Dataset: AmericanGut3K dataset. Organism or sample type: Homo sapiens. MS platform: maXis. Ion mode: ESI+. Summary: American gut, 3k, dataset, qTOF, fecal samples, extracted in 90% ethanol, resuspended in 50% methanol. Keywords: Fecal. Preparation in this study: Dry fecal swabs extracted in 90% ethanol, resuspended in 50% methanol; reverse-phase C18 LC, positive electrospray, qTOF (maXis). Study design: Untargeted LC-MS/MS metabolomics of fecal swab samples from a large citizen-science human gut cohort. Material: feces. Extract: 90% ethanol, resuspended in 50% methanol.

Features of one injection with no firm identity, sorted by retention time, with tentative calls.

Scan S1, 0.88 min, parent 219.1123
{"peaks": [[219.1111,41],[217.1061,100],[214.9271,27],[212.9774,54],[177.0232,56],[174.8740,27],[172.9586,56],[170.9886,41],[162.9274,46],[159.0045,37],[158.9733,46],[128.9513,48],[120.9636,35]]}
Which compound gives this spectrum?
Ion formula probably C12H15N2O2+. A better scan would help confirm this.

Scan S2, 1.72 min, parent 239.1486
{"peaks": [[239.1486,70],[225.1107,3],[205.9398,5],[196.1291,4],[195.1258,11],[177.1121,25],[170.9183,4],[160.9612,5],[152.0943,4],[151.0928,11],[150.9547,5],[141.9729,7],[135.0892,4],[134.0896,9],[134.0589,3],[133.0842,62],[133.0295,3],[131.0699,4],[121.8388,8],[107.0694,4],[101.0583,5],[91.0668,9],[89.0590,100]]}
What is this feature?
[M+H]+ of C10H22O6, probably pentaethylene glycol, OCCOCCOCCOCCOCCO. A better scan would help confirm this. (p = 0.86).
Chance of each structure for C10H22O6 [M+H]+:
0.86 pentaethylene glycol, OCCOCCOCCOCCOCCO
0.14 something else
Peak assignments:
89.0590: C4H9O2+ (*CCOCCO)
131.0699: C6H11O3+ (C4H12O3 lost)
239.1486: C10H23O6+ precursor

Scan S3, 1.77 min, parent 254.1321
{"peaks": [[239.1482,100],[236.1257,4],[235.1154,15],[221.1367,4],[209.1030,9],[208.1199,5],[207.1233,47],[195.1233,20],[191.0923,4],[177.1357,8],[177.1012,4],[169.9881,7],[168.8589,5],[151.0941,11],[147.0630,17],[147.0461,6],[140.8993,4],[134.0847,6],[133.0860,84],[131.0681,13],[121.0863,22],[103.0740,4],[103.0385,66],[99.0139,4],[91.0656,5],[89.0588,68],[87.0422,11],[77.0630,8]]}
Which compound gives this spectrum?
Small ions: 89.0588 C4H9O2+. Often a marker: 89.0588 (polyethylene glycol unit); isomers are possible.

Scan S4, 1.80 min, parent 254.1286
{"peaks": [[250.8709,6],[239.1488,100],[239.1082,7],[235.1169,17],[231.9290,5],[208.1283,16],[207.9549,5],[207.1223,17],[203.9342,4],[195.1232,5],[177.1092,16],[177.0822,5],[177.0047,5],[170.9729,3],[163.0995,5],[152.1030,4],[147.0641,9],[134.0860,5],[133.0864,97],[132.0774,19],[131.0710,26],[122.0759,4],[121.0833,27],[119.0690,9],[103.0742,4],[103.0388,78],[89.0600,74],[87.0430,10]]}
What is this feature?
Small ions: 131.0710 C6H11O3+, 89.0600 C4H9O2+. Often a marker: 89.0600 (polyethylene glycol unit); isomers are possible.

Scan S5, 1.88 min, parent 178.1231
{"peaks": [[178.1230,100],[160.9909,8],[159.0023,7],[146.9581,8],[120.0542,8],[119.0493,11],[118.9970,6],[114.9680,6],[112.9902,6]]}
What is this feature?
Ion formula probably C11H16NO+. A better scan would help confirm this.

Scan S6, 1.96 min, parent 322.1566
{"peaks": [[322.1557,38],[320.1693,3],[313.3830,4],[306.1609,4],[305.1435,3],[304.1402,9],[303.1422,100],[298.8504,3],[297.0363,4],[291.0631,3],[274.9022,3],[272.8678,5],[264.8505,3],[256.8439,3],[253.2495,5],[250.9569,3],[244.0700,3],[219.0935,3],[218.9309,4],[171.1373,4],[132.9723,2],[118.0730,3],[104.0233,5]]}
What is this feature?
Ion formula probably C19H20N3O2+. A better scan would help confirm this.

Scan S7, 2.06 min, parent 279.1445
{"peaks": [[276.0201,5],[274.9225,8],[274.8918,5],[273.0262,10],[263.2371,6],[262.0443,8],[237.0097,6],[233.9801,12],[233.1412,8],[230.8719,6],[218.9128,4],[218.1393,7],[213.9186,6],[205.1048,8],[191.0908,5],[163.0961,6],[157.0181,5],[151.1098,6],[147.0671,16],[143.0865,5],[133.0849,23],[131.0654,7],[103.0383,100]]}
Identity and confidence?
Ion formula probably C12H23O7+. (p = 0.69).
Chance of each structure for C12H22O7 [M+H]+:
0.10 CC(C)(C)OC(=O)COCCOCCOCC(=O)O
0.06 1,4,7,10,13,16-hexaoxacyclooctadecan-2-one, O=C1COCCOCCOCCOCCOCCO1
0.84 something else
Peak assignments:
103.0383: C4H7O3+ (C8H16O4 lost)
163.0961: C7H15O4+ (C5H8O3 lost)
191.0908: C8H15O5+ (C4H8O2 lost)

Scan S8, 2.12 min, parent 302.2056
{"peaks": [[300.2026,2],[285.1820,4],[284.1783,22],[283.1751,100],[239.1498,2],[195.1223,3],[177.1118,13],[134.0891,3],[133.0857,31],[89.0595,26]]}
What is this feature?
Likely magnesium adduct ion: MgC16H31O2Na+. (p = 0.53)

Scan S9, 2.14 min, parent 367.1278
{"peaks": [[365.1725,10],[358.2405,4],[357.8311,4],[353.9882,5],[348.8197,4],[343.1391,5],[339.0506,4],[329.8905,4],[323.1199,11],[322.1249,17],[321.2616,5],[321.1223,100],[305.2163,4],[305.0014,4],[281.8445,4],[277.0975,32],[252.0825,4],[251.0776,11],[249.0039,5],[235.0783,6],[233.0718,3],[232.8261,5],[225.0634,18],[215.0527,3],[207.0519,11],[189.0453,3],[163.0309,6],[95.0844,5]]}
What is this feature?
C20H19N2O5+; most likely C20H18N2O5 as [M+H]+. No structure assigned. A better scan would help confirm this. (p = 0.74).
Peak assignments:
95.0844: C7H11+
207.0519: C10H9NO4+•
225.0634: C10H11NO5+•
251.0776: C12H13NO5+•
277.0975: C17H13N2O2+ (C3H6O3 lost)
321.1223: C19H17N2O3+ (CH2O2 lost)

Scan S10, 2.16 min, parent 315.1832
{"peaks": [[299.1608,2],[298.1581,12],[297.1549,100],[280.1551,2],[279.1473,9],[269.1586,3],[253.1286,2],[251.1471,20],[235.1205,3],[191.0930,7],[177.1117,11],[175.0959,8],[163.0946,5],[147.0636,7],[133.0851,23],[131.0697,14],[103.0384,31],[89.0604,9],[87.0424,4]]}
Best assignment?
Likely magnesium adduct ion: MgC15H31O3S+. (p = 0.50)

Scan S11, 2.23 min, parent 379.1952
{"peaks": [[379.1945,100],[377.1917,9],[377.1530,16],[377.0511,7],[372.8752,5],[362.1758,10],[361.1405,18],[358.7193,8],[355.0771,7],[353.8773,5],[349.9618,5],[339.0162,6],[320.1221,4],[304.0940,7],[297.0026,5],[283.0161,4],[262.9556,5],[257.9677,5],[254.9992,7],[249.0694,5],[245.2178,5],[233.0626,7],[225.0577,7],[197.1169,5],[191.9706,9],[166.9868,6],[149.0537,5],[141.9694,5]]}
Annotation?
Ion formula probably C16H28N4NaO5+. This ion alone may not settle the call.

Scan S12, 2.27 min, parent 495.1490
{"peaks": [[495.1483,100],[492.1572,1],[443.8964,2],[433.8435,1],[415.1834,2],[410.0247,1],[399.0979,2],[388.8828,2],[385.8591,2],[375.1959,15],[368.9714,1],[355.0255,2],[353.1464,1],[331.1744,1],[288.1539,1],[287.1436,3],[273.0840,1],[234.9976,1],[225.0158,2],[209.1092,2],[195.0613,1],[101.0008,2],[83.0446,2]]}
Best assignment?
Ion formula probably C19H28KN4O9+. This ion alone may not settle the call.

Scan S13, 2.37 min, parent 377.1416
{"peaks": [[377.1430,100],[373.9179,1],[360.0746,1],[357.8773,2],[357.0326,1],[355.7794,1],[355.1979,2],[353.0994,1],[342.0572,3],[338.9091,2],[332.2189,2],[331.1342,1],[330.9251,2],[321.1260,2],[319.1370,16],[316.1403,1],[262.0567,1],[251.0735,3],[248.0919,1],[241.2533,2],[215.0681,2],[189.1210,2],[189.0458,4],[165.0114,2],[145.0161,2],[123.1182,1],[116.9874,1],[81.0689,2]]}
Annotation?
Ion formula probably C14H26NaO10+. A better scan would help confirm this.

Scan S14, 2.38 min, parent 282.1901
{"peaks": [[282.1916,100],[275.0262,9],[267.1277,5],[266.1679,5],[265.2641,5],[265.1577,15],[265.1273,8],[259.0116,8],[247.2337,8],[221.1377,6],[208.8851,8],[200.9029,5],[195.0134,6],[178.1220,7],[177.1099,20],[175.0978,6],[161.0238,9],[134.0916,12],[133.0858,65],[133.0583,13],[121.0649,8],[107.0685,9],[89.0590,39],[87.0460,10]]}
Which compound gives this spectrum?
Ion formula probably C12H28NO6+.

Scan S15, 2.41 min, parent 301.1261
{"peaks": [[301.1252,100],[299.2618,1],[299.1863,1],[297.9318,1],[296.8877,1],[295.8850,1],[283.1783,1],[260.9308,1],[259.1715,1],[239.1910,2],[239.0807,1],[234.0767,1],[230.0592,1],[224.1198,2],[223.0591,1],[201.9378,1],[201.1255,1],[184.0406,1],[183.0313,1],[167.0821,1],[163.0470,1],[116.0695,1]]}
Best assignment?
Ion formula probably C12H22NaO7+. This ion alone may not settle the call.
